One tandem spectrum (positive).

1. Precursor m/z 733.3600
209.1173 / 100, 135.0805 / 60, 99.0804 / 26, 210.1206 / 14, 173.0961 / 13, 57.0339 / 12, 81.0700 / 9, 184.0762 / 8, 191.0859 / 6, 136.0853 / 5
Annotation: By mass alone: 81.0700 C6H9+, 57.0339 C3H5O+. Tentative formulas, best first: C30H57N2O18+ (92% of fragment height). Retention 3.9 min.

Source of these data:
Organism: Homo sapiens
Acquired on: Q Exactive
Preparation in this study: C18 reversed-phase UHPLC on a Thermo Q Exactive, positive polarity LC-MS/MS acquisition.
Material: blood plasma
Method: C18 RP-UHPLC, positive mode, Q Exactive
Data set: ONR HumanStudy
Repository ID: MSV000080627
